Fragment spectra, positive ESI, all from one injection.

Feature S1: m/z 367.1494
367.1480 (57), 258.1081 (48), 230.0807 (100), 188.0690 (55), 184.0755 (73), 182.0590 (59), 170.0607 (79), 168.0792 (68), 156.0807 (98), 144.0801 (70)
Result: The ion at 184.0755 would be the monomer if this is a proton-bound dimer. Formula candidates: C17H23N2O7+ (95% of fragment height). The first would be C17H22N2O7 as [M+H]+. Assuming C17H23N2O7+: peaks explained: 230.0807 C13H12NO3+, 184.0755 C12H10NO+, 182.0590 C12H8NO+, 170.0607 C11H8NO+, 156.0807 C11H10N+, 144.0801 C10H10N+. Retention time: 3.4 min.

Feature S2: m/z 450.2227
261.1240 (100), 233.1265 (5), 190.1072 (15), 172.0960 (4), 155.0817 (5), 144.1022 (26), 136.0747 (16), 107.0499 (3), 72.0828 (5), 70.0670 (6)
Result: Formula candidates: C22H32N3O7+ (83% of fragment height). Retention time: 3.4 min.

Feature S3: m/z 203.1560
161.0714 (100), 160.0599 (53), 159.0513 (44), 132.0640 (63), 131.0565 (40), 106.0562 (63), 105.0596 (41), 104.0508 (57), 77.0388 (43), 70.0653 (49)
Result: Fragments with one fitting formula: 77.0388 C6H5+, 70.0653 C4H8N+. Commonly read as 70.0653 (proline immonium), though other structures fit. Retention time: 3.4 min.

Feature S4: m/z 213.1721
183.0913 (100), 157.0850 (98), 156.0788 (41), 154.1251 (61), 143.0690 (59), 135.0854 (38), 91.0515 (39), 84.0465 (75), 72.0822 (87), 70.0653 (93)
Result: Ion formula probably C10H21N4O+. The call may need more than this one scan. Some main peaks are unassigned, so the spectrum may be mixed. Retention time: 3.4 min.

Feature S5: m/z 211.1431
176.1127 (15), 153.1326 (22), 148.1091 (41), 136.1114 (92, C9H14N+ (loss of C2H5NO2)), 132.0795 (31), 86.0961 (40, C5H12N+), 85.0394 (16, C3H5N2O+), 84.0799 (27, C5H10N+), 80.0494 (100, C5H6N+), 69.0701 (23, C5H9+)
Result: Ion formula probably C11H19N2O2+. Estimated probability 0.65. Retention time: 3.5 min.

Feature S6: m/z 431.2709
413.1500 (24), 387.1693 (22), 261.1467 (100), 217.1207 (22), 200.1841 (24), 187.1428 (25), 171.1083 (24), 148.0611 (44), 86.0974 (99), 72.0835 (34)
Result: Fragments with one fitting formula: 86.0974 C5H12N+. Commonly read as 86.0974 (leucine or isoleucine immonium), though other structures fit. Retention time: 3.5 min.

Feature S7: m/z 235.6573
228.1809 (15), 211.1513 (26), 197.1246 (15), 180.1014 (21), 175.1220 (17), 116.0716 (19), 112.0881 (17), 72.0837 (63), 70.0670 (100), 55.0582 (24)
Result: Not annotated. Retention time: 3.5 min.

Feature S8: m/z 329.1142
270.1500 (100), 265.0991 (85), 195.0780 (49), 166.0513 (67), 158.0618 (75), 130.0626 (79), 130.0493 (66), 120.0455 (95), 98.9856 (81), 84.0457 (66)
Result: Neutral losses: CH2O2 + H2O to 265.0991. Retention time: 3.5 min.

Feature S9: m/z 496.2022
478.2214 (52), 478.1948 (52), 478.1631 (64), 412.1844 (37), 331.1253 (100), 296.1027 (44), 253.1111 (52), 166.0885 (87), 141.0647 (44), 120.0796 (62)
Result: Neutral losses: H2O to 478.1948. Retention time: 3.5 min.

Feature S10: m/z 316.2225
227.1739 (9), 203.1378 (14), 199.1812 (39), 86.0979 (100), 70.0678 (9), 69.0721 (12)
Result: The ion is C15H30N3O4+. A better scan would help confirm this. Some main peaks are unassigned, so the spectrum may be mixed. Retention time: 3.5 min.

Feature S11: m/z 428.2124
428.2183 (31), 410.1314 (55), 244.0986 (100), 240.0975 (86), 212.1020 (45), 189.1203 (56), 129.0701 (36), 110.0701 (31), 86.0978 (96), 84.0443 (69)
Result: Fragments with one fitting formula: 129.0701 C10H9+, 84.0443 C4H6NO+. Commonly read as 84.0443 (glutamate or glutamine fragment), though other structures fit. Retention time: 3.5 min.

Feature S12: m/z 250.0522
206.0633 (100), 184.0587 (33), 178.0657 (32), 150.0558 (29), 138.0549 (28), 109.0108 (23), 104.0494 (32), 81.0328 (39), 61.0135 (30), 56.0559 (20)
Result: Neutral losses: CO2 to 206.0633. Fragments with one fitting formula: 104.0494 C7H6N+. Retention time: 3.5 min.

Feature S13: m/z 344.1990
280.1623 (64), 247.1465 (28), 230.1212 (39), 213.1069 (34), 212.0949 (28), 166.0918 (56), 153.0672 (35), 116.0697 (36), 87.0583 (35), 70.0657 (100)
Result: Fragments with one fitting formula: 116.0697 C5H10NO2+, 70.0657 C4H8N+. Commonly read as 70.0657 (proline immonium), though other structures fit. Retention time: 3.5 min.

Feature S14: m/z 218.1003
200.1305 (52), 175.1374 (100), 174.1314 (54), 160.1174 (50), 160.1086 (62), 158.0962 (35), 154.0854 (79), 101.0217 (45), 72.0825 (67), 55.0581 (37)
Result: The ion is C9H16NO5+. A better scan would help confirm this. Some main peaks are unassigned, so the spectrum may be mixed. Retention time: 3.5 min.

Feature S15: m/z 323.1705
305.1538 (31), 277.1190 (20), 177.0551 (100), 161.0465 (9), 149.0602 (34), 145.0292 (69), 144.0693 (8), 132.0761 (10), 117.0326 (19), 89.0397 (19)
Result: Fragments with one fitting formula: 89.0397 C7H5+. Formula candidates: C15H23N4O4+ (80% of fragment height). Retention time: 3.5 min.

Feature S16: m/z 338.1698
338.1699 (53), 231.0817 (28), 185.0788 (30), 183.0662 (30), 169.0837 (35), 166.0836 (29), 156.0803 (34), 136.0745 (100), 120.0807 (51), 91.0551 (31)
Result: Fragments with one fitting formula: 120.0807 C8H10N+, 91.0551 C7H7+. Commonly read as 120.0807 (phenylalanine immonium), 91.0551 (benzyl or tropylium), though other structures fit. Formula candidates: C16H24N3O5+ (77% of fragment height). Retention time: 3.5 min.

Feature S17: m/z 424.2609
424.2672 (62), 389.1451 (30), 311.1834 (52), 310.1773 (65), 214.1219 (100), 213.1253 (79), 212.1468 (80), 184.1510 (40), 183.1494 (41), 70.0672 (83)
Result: Unknown. Retention time: 3.5 min.

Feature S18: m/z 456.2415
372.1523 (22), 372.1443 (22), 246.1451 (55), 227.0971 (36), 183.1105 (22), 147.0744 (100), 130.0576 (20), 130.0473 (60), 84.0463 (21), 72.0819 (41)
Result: Fragments with one fitting formula: 72.0819 C4H10N+. Retention time: 3.5 min.

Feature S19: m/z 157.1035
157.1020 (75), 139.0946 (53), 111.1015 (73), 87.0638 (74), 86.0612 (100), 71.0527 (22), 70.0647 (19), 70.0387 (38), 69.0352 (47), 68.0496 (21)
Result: No confident match or formula. Retention time: 3.6 min.

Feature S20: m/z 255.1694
237.1570 (32), 220.1324 (46, C13H18NO2+ (loss of H2O + NH3)), 192.1398 (41, C12H18NO+ (loss of CH5NO2)), 184.1203 (32), 182.0838 (37), 137.0785 (50), 136.0751 (100, C8H10NO+), 131.0451 (40, C4H7N2O3+), 124.0739 (47), 108.0445 (73, C6H6NO+)
Result: Ion formula probably C13H23N2O3+. Estimated probability 0.81. Retention time: 3.6 min.

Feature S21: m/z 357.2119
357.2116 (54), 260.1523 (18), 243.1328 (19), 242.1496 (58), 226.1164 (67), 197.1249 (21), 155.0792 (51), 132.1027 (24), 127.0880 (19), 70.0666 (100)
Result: Ion formula probably C16H29N4O5+. Retention time: 3.6 min.

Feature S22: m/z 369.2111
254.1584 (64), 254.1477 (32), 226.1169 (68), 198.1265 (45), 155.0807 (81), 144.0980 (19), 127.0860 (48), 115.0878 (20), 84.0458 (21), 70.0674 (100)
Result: Fragments with one fitting formula: 115.0878 C5H11N2O+. Retention time: 3.6 min.

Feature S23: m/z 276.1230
276.1208 (100, C15H18NO4+ precursor), 208.0931 (29), 207.0619 (10), 159.0840 (11), 149.0824 (59, C9H11NO+•), 136.0744 (11), 134.0592 (13, C8H8NO+), 127.0404 (13, C9H5N+•), 120.0811 (15, C8H10N+), 94.0412 (33, C6H6O+•)
Result: Likely formula C15H17NO4 ([M+H]+, ion C15H18NO4+). Estimated probability 0.79. Retention time: 3.6 min.
Candidates for C15H17NO4 [M+H]+, with the chance of each: N-(2-methylphenyl)-3-oxo-N-(3-oxobutanoyl)butanamide, CC(=O)CC(=O)N(C(=O)CC(C)=O)c1ccccc1C, p=0.09; Cc1ccc2c(c1)OCCN2C(=O)C1CCC1C(=O)O, p=0.07; COc1ccc2c(c1)CCN2C(=O)C1CCC1C(=O)O, p=0.05; not listed, p=0.79

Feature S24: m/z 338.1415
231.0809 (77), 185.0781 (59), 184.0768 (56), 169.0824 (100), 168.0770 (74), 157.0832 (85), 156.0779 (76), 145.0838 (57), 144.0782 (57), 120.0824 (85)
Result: Not annotated. Retention time: 3.6 min.

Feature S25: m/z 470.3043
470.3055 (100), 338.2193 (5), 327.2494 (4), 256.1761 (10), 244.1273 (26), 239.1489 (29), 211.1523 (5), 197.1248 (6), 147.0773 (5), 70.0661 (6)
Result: Fragments with one fitting formula: 70.0661 C4H8N+. Commonly read as 70.0661 (proline immonium), though other structures fit. Retention time: 3.6 min.

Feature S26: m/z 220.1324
220.1320 (100, C13H18NO2+ precursor), 174.1286 (26, C12H16N+ (loss of CH2O2)), 174.0923 (21, C11H12NO+ (loss of C2H6O)), 161.1215 (13), 160.1116 (22, C11H14N+ (loss of C2H4O2)), 158.0977 (20), 146.0968 (38, C10H12N+ (loss of C3H6O2)), 144.0782 (20), 131.0741 (12, C9H9N+•), 130.0657 (17, C9H8N+ (loss of C4H10O2))
Result: Likely formula C13H17NO2 ([M+H]+, ion C13H18NO2+). Estimated probability 0.89. Retention time: 3.6 min.

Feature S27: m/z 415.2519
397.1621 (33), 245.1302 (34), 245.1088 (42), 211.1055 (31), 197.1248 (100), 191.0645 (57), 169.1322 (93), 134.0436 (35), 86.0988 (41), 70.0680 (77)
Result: Ion formula probably C19H35N4O6+. A better scan would help confirm this. Retention time: 3.6 min.

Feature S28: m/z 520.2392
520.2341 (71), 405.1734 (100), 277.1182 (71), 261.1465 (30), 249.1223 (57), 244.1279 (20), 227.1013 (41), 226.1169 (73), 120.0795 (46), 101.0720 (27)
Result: Fragments with one fitting formula: 101.0720 C4H9N2O+. Retention time: 3.6 min.

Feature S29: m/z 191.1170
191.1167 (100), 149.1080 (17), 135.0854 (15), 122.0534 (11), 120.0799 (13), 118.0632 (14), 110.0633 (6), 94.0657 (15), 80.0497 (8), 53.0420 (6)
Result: Ion formula probably C11H15N2O+. Retention time: 3.6 min.

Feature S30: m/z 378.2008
378.2005 (6, C19H28N3O5+ precursor), 279.1354 (100, C14H19N2O4+ (loss of C5H9NO)), 278.2451 (6), 247.0948 (8), 219.0986 (9, C8H15N2O5+), 197.1286 (11, C10H17N2O2+), 169.1314 (11), 132.0683 (8), 72.0822 (6), 70.0670 (43)
Result: [M+H]+ of C19H27N3O5; a weak lead is Val-Pro-Tyr, CC(C)C(N)C(=O)N1CCCC1C(=O)NC(Cc1ccc(O)cc1)C(=O)O or something close to it. Likely class: Carboxylic acids and derivatives. Estimated probability 0.63. Retention time: 3.6 min.
Candidates for C19H27N3O5 [M+H]+, with the chance of each: Val-Pro-Tyr, CC(C)C(N)C(=O)N1CCCC1C(=O)NC(Cc1ccc(O)cc1)C(=O)O, p=0.63; not listed, p=0.37

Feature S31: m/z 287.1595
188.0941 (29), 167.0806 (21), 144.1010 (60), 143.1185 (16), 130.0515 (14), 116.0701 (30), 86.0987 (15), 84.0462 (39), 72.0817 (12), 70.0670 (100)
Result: Fragments with one fitting formula: 143.1185 C7H15N2O+, 116.0701 C5H10NO2+, 72.0817 C4H10N+. Retention time: 3.6 min.

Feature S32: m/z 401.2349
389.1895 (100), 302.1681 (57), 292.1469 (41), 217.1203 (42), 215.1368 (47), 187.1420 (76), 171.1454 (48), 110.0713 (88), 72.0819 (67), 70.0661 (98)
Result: Fragments with one fitting formula: 72.0819 C4H10N+, 70.0661 C4H8N+. Commonly read as 70.0661 (proline immonium), though other structures fit. Retention time: 3.7 min.

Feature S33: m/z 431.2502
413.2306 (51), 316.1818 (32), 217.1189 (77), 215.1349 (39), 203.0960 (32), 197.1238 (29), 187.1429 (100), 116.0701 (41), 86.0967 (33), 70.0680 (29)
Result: Fragments with one fitting formula: 116.0701 C5H10NO2+, 86.0967 C5H12N+. Commonly read as 86.0967 (leucine or isoleucine immonium), though other structures fit. Retention time: 3.7 min.

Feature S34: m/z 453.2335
435.2200 (66), 340.1531 (56, C20H22NO4+), 304.0993 (37, C10H16N4O7+•), 215.1418 (53), 203.1399 (62, C9H19N2O3+), 197.1267 (43), 187.1444 (47, C9H19N2O2+), 182.0810 (100, C9H12NO3+), 136.0766 (74, C8H10NO+), 86.0980 (55)
Result: Ion formula probably C21H33N4O7+. Estimated probability 0.57. Retention time: 3.7 min.
Candidates for C21H32N4O7 [M+H]+, with the chance of each: CC(C)CC(NC(=O)C(N)C(C)O)C(=O)NCC(=O)NC(Cc1ccc(O)cc1)C(=O)O, p=0.17; not listed, p=0.83

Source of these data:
Source given for the study: vinegar
MS platform: Agilent 5977B,  TripleTOF5600
Material: commercial vinegar
Data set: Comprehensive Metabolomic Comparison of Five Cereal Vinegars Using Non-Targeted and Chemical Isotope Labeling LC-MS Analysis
